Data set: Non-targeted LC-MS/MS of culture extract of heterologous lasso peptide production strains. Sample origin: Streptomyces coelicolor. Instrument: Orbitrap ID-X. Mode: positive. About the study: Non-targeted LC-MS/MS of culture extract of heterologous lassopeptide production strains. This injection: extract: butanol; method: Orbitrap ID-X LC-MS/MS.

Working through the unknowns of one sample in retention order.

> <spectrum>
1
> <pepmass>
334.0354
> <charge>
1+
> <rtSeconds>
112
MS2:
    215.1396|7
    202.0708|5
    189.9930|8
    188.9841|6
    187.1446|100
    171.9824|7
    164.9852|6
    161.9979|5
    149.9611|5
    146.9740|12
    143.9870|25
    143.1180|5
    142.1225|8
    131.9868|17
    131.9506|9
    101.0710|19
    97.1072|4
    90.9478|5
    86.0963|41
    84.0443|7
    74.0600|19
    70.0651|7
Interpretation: Small ions: 101.0710 C4H9N2O+, 86.0963 C5H12N+, 84.0443 C4H6NO+, 74.0600 C3H8NO+, 70.0651 C4H8N+. Often a marker: 86.0963 (leucine or isoleucine immonium); isomers are possible.

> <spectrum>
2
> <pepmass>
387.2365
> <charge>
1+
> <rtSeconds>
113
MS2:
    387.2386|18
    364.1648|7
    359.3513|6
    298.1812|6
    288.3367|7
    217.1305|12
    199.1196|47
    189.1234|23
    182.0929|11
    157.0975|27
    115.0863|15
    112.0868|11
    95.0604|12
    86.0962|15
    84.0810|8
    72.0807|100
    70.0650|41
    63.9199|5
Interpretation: Small ions: 157.0975 C7H13N2O2+, 115.0863 C5H11N2O+, 112.0868 C5H10N3+, 95.0604 C5H7N2+, 86.0962 C5H12N+, 84.0810 C5H10N+, 72.0807 C4H10N+, 70.0650 C4H8N+. Often a marker: 86.0962 (leucine or isoleucine immonium), 70.0650 (proline immonium); isomers are possible.

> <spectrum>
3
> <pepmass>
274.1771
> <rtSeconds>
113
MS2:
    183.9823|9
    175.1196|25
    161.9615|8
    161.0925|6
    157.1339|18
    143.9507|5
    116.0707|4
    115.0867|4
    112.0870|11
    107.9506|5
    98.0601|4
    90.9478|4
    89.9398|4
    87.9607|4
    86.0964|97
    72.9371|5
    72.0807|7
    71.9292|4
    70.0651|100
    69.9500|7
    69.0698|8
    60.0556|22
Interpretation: Best ion formula, uncertain: C12H24N3O4+. Another ion of the same compound would help confirm this. (p = 0.90).
Peaks:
161.0925 = C6H13N2O3+
157.1339 = C8H17N2O+
116.0707 = C5H10NO2+
115.0867 = C5H11N2O+
112.0870 = C5H10N3+
86.0964 = C5H12N+
72.0807 = C4H10N+
70.0651 = C4H8N+
69.0698 = C5H9+

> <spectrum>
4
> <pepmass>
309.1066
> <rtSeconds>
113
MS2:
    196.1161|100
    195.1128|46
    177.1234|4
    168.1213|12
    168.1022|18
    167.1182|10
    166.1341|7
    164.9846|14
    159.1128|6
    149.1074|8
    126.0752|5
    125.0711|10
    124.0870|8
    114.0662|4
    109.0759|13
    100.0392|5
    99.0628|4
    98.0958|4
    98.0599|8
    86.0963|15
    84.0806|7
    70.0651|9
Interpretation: Small ions: 167.1182 C9H15N2O+, 159.1128 C7H15N2O2+, 149.1074 C9H13N2+, 125.0711 C6H9N2O+, 124.0870 C6H10N3+, 109.0759 C6H9N2+, 100.0392 C4H6NO2+, 98.0599 C5H8NO+, 86.0963 C5H12N+, 84.0806 C5H10N+, 70.0651 C4H8N+.

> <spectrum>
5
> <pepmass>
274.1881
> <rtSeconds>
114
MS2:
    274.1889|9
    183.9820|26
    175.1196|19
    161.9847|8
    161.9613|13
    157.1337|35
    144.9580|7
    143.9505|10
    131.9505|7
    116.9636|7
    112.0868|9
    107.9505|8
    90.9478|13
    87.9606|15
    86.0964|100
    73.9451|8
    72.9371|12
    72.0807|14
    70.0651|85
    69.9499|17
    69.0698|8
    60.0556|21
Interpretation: Ion C11H24N5O3+, likely [M+H]+ of C11H23N5O3; structure open. (p = 0.76).
Peaks:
274.1889 = C11H24N5O3+ (precursor)
175.1196 = C6H15N4O2+
157.1337 = C8H17N2O+
112.0868 = C5H10N3+
86.0964 = C5H12N+
72.0807 = C4H10N+
70.0651 = C4H8N+
69.0698 = C5H9+

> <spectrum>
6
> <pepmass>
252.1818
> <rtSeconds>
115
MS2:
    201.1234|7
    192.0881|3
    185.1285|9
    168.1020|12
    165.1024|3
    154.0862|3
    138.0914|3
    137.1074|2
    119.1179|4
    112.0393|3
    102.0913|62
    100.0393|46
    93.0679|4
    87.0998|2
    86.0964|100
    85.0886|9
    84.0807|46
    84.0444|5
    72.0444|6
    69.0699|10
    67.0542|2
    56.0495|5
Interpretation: Small ions: 102.0913 C5H12NO+, 86.0964 C5H12N+. Often a marker: 86.0964 (leucine or isoleucine immonium); isomers are possible. Candidate ion formulas, none certain: C11H26NO5+ (score 0.19, explains 78%).

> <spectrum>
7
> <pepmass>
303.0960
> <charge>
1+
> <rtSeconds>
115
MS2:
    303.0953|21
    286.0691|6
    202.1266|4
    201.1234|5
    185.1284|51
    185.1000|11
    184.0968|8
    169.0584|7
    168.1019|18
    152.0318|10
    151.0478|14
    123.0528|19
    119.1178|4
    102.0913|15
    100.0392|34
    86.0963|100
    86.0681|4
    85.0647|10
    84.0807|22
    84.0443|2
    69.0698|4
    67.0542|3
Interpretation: Best ion formula, uncertain: C13H16N2NaO5+. (p = 0.55).
Peaks:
303.0953 = C13H16N2NaO5+ (precursor)
286.0691 = C13H13NNaO5+
184.0968 = C9H14NO3+
169.0584 = C5H10N2NaO3+
168.1019 = C9H14NO2+
152.0318 = C5H7NNaO3+
151.0478 = C5H8N2NaO2+
123.0528 = C4H8N2NaO+
102.0913 = C5H12NO+
100.0392 = C4H6NO2+
86.0963 = C5H12N+
85.0647 = C5H9O+
84.0807 = C5H10N+
69.0698 = C5H9+

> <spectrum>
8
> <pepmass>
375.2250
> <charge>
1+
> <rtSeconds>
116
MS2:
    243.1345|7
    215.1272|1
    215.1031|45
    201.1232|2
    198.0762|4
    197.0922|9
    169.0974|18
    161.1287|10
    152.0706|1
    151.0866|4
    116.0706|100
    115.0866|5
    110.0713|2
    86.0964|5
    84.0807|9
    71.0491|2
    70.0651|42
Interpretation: Best ion formula, uncertain: C16H31N4O6+. (p = 0.64).
Peaks:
243.1345 = C11H19N2O4+
215.1031 = C9H15N2O4+
197.0922 = C9H13N2O3+
169.0974 = C8H13N2O2+
161.1287 = C7H17N2O2+
116.0706 = C5H10NO2+
115.0866 = C5H11N2O+
86.0964 = C5H12N+
84.0807 = C5H10N+
70.0651 = C4H8N+

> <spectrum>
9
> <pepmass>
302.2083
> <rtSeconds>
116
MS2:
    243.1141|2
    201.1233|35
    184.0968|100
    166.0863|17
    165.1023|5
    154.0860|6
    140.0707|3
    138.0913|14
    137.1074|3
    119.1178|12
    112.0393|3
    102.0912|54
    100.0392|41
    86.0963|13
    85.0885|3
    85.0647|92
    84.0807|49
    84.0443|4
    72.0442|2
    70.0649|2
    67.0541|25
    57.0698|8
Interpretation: Best ion formula, uncertain: C14H28N3O4+. (p = 0.70).
Candidates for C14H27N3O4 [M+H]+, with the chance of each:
12% NCCCCCN(O)C(=O)CCC(=O)NCCCCC=O (in silico)
88% none of these
Peaks:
201.1233 = C9H17N2O3+
184.0968 = C9H14NO3+
166.0863 = C9H12NO2+
165.1023 = C9H13N2O+
154.0860 = C8H12NO2+
138.0913 = C8H12NO+
119.1178 = C5H15N2O+
102.0912 = C5H12NO+
100.0392 = C4H6NO2+
86.0963 = C5H12N+
85.0647 = C5H9O+
84.0807 = C5H10N+
84.0443 = C4H6NO+
67.0541 = C5H7+
57.0698 = C4H9+

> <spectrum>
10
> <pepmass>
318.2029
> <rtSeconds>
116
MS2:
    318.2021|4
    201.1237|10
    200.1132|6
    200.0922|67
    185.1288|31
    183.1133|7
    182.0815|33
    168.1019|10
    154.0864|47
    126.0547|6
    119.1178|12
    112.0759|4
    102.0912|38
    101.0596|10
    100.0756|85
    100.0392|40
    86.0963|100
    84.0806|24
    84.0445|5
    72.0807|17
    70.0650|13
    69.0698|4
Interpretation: Best ion formula, uncertain: C14H28N3O5+. (p = 0.83).
Peaks:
318.2021 = C14H28N3O5+ (precursor)
201.1237 = C9H17N2O3+
200.0922 = C9H14NO4+
185.1288 = C9H17N2O2+
183.1133 = C9H15N2O2+
168.1019 = C9H14NO2+
154.0864 = C8H12NO2+
126.0547 = C6H8NO2+
119.1178 = C5H15N2O+
112.0759 = C6H10NO+
102.0912 = C5H12NO+
101.0596 = C5H9O2+
100.0756 = C5H10NO+
100.0392 = C4H6NO2+
86.0963 = C5H12N+
84.0806 = C5H10N+
84.0445 = C4H6NO+
72.0807 = C4H10N+
70.0650 = C4H8N+
69.0698 = C5H9+

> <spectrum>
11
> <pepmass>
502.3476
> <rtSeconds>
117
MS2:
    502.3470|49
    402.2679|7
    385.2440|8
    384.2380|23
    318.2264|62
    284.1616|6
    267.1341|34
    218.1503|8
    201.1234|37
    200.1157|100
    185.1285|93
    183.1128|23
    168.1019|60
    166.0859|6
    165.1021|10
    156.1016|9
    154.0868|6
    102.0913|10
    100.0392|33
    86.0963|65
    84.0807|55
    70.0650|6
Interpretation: Small ions: 165.1021 C9H13N2O+, 154.0868 C8H12NO2+, 102.0913 C5H12NO+, 100.0392 C4H6NO2+, 86.0963 C5H12N+, 84.0807 C5H10N+, 70.0650 C4H8N+. Often a marker: 86.0963 (leucine or isoleucine immonium), 84.0807 (lysine or pipecolate immonium); isomers are possible.

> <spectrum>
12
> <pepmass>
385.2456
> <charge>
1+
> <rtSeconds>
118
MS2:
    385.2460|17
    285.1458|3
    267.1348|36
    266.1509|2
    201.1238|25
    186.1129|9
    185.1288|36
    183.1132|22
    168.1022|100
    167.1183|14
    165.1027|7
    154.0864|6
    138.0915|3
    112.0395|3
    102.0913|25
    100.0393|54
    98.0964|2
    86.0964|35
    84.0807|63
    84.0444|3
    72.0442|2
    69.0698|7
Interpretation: Ion C18H33N4O5+, likely [M+H]+ of C18H32N4O5; structure open. (p = 0.85).
Peaks:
385.2460 = C18H33N4O5+ (precursor)
267.1348 = C13H19N2O4+
201.1238 = C9H17N2O3+
186.1129 = C9H16NO3+
185.1288 = C9H17N2O2+
183.1132 = C9H15N2O2+
168.1022 = C9H14NO2+
167.1183 = C9H15N2O+
165.1027 = C9H13N2O+
154.0864 = C8H12NO2+
102.0913 = C5H12NO+
100.0393 = C4H6NO2+
86.0964 = C5H12N+
84.0807 = C5H10N+
69.0698 = C5H9+

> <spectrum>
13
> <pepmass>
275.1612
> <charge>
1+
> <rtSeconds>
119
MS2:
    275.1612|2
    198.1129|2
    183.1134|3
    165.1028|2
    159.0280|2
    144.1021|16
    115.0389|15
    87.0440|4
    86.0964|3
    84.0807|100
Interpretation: Best ion formula, uncertain: C12H23N2O5+. (p = 0.56).
Peaks:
275.1612 = C12H23N2O5+ (precursor)
144.1021 = C7H14NO2+
115.0389 = C5H7O3+
84.0807 = C5H10N+

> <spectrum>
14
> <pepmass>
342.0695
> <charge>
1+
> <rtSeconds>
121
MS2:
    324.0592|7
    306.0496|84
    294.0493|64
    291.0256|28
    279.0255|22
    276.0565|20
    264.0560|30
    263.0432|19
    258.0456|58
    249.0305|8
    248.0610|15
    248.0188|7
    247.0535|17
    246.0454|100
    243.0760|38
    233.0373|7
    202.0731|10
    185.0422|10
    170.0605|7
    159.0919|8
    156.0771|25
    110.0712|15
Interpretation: Small ions: 159.0919 C10H11N2+, 156.0771 C6H10N3O2+, 110.0712 C5H8N3+.

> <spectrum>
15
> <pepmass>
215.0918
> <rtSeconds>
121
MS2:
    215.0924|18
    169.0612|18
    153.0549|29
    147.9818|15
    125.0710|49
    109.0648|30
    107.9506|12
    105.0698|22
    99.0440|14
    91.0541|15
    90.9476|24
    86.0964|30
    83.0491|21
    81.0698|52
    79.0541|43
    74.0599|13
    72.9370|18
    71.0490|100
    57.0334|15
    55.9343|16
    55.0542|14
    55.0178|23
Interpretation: Precursor loses C5H8O4 to 83.0491. Small ions: 169.0612 C7H9N2O3+, 153.0549 C8H9O3+, 125.0710 C6H9N2O+, 109.0648 C7H9O+, 105.0698 C8H9+, 99.0440 C5H7O2+, 91.0541 C7H7+, 83.0491 C5H7O+, 81.0698 C6H9+, 79.0541 C6H7+, 74.0599 C3H8NO+, 71.0490 C4H7O+, 57.0334 C3H5O+, 55.0542 C4H7+, 55.0178 C3H3O+.

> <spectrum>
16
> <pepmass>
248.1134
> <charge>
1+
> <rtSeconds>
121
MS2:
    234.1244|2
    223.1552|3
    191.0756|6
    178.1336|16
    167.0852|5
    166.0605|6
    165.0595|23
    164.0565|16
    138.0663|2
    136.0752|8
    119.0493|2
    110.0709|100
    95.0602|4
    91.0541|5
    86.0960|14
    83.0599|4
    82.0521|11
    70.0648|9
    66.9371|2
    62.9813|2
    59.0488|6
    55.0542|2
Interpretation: Ion formula C10H18NO6+; adduct and structure open. This scan alone may not settle the call. Some main peaks are unassigned, so the spectrum may be mixed.

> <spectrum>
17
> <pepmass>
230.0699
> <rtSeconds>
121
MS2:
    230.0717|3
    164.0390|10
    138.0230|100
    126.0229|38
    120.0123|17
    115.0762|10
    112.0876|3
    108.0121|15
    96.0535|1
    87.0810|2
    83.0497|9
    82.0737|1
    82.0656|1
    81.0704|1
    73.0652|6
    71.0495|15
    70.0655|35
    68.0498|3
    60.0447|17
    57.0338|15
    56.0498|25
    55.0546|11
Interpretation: [M+H]+ of C6H15NO6S; probably TES, O=S(=O)(O)CCNC(CO)(CO)CO or a near isomer. (p = 0.85).
Candidates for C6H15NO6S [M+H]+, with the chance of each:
50% TES, O=S(=O)(O)CCNC(CO)(CO)CO
50% none of these
Peaks:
230.0717 = C6H16NO6S+ (precursor)
138.0230 = C3H8NO3S+
126.0229 = C2H8NO3S+
120.0123 = C3H6NO2S+
115.0762 = C6H11O2+
108.0121 = C2H6NO2S+
83.0497 = C5H7O+
73.0652 = C4H9O+
71.0495 = C4H7O+
70.0655 = C4H8N+
60.0447 = C2H6NO+
57.0338 = C3H5O+
56.0498 = C3H6N+
55.0546 = C4H7+

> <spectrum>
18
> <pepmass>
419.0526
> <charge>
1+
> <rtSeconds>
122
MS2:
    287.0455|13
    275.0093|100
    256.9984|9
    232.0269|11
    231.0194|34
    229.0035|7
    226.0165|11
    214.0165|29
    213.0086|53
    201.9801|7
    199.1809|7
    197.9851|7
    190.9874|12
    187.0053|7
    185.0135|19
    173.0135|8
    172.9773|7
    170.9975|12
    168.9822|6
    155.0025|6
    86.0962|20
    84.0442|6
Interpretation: Small ions: 86.0962 C5H12N+, 84.0442 C4H6NO+. Often a marker: 86.0962 (leucine or isoleucine immonium); isomers are possible. Candidate ion formulas, none certain: C13H17N4O8P2+ (score 0.26, explains 97%).

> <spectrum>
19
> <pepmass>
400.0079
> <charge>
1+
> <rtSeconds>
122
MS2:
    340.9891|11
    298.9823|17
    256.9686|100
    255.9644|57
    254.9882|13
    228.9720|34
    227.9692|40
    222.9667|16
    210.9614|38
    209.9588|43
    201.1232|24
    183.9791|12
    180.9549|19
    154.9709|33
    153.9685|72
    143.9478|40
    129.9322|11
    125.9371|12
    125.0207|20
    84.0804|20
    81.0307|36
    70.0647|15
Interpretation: Reads as inorganic or metal-containing ion. (p = 0.65)

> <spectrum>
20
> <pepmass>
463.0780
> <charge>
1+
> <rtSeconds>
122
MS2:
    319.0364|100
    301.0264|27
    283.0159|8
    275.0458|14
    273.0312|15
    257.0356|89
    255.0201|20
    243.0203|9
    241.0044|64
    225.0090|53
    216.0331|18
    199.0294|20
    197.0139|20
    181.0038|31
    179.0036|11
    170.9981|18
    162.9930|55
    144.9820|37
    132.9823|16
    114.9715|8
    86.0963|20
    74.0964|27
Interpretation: Small ions: 86.0963 C5H12N+, 74.0964 C4H12N+. Often a marker: 86.0963 (leucine or isoleucine immonium); isomers are possible.

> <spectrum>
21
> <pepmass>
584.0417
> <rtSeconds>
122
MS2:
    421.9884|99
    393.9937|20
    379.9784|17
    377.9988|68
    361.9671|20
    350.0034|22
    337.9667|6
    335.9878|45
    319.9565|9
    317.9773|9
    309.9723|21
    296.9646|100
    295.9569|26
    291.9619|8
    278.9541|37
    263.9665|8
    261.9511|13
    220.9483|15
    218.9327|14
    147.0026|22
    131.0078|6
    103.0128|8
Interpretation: Reads as inorganic or metal-containing ion. (p = 0.65)

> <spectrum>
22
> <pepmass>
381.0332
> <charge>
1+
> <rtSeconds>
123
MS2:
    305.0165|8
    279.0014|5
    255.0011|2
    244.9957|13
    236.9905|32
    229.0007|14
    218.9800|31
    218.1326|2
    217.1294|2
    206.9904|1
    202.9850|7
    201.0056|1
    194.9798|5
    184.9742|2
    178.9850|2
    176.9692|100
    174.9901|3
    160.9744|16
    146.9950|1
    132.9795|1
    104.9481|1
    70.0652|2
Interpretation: Precursor loses C6H10O5 to 218.9800. Candidate ion formulas, none certain: C11H14N2O11P+ (score 0.56, explains 93%). Top candidate: [M+H]+ of C11H13N2O11P. If C11H14N2O11P+: peaks explained: 305.0165 C9H10N2O8P+, 279.0014 C7H8N2O8P+, 244.9957 C7H6N2O6P+, 236.9905 C5H6N2O7P+, 229.0007 C7H6N2O5P+, 218.9800 C5H4N2O6P+, 202.9850 C5H4N2O5P+, 194.9798 C3H4N2O6P+, 176.9692 C3H2N2O5P+, 160.9744 C3H2N2O4P+.
